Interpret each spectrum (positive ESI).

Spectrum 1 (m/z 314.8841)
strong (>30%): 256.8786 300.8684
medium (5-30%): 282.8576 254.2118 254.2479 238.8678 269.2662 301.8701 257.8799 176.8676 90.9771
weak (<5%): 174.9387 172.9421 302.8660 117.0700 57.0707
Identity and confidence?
Reads as inorganic or metal-containing ion. Confidence 0.80. RT 17.5 min.

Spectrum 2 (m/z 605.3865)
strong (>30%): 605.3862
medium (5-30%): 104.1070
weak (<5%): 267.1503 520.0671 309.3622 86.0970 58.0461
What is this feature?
By mass alone: 104.1070 C5H14NO+, 86.0970 C5H12N+. Commonly read as 104.1070 (choline), though other structures fit. Tentative formulas, best first: C38H54ClN2O2+ (score 0.33, explains 61%). RT 18.8 min.

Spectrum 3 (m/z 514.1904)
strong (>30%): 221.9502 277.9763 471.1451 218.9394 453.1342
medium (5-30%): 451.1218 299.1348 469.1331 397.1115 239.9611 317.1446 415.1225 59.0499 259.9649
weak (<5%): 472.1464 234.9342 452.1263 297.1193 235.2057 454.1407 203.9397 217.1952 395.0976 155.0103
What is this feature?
Precursor loses C2H7N to 469.1331. By mass alone: 59.0499 C3H7O+. RT 19.1 min.

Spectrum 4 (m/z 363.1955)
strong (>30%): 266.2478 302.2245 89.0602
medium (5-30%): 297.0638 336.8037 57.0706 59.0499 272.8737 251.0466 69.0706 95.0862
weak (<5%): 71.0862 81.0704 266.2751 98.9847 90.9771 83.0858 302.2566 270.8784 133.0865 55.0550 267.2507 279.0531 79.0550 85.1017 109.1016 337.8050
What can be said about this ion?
By mass alone: 95.0862 C7H11+, 89.0602 C4H9O2+, 69.0706 C5H9+. Commonly read as 89.0602 (polyethylene glycol unit), though other structures fit. RT 19.2 min.

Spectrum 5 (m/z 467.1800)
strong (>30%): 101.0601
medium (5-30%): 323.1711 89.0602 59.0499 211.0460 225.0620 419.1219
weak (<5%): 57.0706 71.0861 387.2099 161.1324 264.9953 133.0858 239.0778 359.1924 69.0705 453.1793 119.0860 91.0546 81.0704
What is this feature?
By mass alone: 101.0601 C5H9O2+, 89.0602 C4H9O2+. Commonly read as 89.0602 (polyethylene glycol unit), though other structures fit. Tentative formulas, best first: C17H31N4O9S+ (score 0.08, explains 84%). RT 19.3 min.

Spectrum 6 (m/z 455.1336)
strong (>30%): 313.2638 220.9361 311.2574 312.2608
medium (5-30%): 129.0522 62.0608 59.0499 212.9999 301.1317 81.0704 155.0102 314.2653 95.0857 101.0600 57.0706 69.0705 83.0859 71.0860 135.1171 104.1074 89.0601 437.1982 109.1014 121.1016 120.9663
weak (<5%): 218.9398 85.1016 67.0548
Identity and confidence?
By mass alone: 135.1171 C10H15+, 121.1016 C9H13+, 109.1014 C8H13+, 104.1074 C5H14NO+, 101.0600 C5H9O2+, 95.0857 C7H11+, 89.0601 C4H9O2+, 83.0859 C6H11+, 81.0704 C6H9+, 71.0860 C5H11+, 69.0705 C5H9+, 57.0706 C4H9+. RT 19.4 min.

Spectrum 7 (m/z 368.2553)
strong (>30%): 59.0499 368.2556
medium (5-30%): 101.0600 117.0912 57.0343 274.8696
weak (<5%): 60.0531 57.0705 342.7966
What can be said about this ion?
Probably NAE 20:5, C22H35NO2, as [M+Na]+. Another ion of the same compound would help confirm this. Confidence 0.75. RT 19.5 min.
Peak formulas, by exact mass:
  368.2556 precursor
  117.0912 C6H13O2+
  101.0600 C5H9O2+
  59.0499 C3H7O+
  57.0343 C3H5O+

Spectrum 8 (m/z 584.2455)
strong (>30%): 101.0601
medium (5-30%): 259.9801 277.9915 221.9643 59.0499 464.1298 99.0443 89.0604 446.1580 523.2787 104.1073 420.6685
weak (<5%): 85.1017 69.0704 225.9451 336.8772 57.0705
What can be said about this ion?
By mass alone: 104.1073 C5H14NO+, 101.0601 C5H9O2+, 99.0443 C5H7O2+, 89.0604 C4H9O2+. Tentative formulas, best first: C29H39NNaO10+ (score 0.12, explains 71%). RT 19.5 min.

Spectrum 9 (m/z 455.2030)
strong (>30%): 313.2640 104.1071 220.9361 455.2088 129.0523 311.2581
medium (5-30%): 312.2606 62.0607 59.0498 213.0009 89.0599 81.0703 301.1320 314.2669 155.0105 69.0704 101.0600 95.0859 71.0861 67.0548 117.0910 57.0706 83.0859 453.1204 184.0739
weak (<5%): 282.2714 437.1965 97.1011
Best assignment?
By mass alone: 117.0910 C6H13O2+, 104.1071 C5H14NO+, 101.0600 C5H9O2+, 95.0859 C7H11+, 89.0599 C4H9O2+, 83.0859 C6H11+, 81.0703 C6H9+, 71.0861 C5H11+, 69.0704 C5H9+, 67.0548 C5H7+, 62.0607 C2H8NO+, 59.0498 C3H7O+. Commonly read as 104.1071 (choline), 89.0599 (polyethylene glycol unit), though other structures fit. RT 19.7 min.

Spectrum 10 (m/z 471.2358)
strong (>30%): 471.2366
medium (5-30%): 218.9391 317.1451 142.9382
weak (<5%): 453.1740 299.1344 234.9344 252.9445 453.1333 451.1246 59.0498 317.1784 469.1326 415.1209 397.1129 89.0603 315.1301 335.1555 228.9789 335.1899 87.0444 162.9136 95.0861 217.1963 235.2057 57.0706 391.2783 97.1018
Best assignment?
By mass alone: 97.1018 C7H13+, 95.0861 C7H11+, 89.0603 C4H9O2+, 87.0444 C4H7O2+, 59.0498 C3H7O+. Commonly read as 89.0603 (polyethylene glycol unit), though other structures fit. RT 19.8 min.

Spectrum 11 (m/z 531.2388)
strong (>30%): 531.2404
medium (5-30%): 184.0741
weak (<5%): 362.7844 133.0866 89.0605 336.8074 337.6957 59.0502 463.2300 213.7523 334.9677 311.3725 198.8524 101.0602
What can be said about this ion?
By mass alone: 133.0866 C6H13O3+, 101.0602 C5H9O2+. Commonly read as 133.0866 (polyethylene glycol unit), though other structures fit. RT 20.8 min.

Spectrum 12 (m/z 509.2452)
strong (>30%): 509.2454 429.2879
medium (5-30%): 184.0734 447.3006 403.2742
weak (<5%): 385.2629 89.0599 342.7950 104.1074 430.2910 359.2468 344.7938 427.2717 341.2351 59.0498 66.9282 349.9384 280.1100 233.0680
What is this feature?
By mass alone: 104.1074 C5H14NO+, 89.0599 C4H9O2+. RT 21.0 min.

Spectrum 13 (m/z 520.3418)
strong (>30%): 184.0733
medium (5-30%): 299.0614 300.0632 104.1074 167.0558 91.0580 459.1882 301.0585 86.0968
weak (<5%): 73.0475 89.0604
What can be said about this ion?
Ion C26H51NO7P+, likely [M+H]+ of C26H50NO7P; structure open. Confidence 0.87. RT 21.1 min.
Peak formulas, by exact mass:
  184.0733 C5H15NO4P+
  104.1074 C5H14NO+
  86.0968 C5H12N+

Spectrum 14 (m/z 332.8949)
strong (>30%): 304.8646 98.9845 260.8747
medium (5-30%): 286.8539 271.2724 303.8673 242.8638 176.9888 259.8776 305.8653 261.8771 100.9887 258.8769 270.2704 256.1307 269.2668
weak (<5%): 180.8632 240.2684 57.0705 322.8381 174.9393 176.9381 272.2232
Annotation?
Reads as inorganic or metal-containing ion. Confidence 0.80. RT 21.6 min.

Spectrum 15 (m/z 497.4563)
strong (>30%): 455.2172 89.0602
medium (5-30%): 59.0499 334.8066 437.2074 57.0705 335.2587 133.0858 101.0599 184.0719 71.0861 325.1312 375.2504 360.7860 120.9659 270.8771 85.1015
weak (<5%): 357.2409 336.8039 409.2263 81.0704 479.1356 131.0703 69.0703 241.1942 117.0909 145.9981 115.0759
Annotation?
Tentative composition C31H61O4+. Much of the strong signal is not assigned to this ion. RT 21.8 min.

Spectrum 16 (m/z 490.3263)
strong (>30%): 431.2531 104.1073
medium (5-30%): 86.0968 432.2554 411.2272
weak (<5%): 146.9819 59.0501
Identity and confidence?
Probably LPC O-15:0, C23H50NO6P, as [M+Na]+. Confidence 0.72. RT 22.5 min.
Peak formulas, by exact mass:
  431.2531 C20H41NaO6P+ (loss of C3H9N)
  104.1073 C5H14NO+
  86.0968 C5H12N+

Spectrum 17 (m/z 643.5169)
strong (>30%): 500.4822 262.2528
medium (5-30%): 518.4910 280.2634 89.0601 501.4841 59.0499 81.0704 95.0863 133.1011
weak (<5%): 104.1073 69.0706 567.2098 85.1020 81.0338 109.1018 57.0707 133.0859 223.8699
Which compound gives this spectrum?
Tentatively CCCCCCCCCC=CCCC=CC(O)C(COP(=O)(O)CCN)NC(=O)CCCCCCCCCCCCCCC or a related isomer (C36H71N2O5P, [M+H]+). Confidence 0.52. RT 24.1 min.
Candidates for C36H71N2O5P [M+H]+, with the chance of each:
  CCCCCCCCCC=CCCC=CC(O)C(COP(=O)(O)CCN)NC(=O)CCCCCCCCCCCCCCC, p=37%
  other, p=63%
Peak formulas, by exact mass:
  500.4822 C34H62NO+ (loss of C2H10NO4P)
  280.2634 C18H34NO+
  262.2528 C18H32N+
  133.1011 C10H13+
  104.1073 C5H14NO+
  95.0863 C7H11+
  85.1020 C6H13+
  81.0704 C6H9+
  69.0706 C5H9+
  59.0499 C3H7O+

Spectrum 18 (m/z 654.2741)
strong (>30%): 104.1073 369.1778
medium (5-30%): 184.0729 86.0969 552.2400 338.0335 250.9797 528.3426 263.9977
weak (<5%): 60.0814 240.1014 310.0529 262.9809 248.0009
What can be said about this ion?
By mass alone: 104.1073 C5H14NO+, 86.0969 C5H12N+. Commonly read as 104.1073 (choline), though other structures fit. RT 24.6 min.

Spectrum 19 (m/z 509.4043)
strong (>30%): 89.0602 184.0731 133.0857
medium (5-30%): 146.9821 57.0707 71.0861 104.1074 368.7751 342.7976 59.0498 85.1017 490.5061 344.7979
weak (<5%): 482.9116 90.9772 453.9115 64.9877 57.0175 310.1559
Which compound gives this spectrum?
By mass alone: 104.1074 C5H14NO+, 89.0602 C4H9O2+, 85.1017 C6H13+, 71.0861 C5H11+, 59.0498 C3H7O+. Commonly read as 89.0602 (polyethylene glycol unit), though other structures fit. RT 24.7 min.

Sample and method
Sample origin: Bathymodiolus gladius
MS platform: Q Exactive
Preparation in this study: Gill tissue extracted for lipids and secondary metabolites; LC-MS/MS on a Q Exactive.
Run details: material: gill tissue
Title: Bathymodiolus comp
Tags: metabolomics
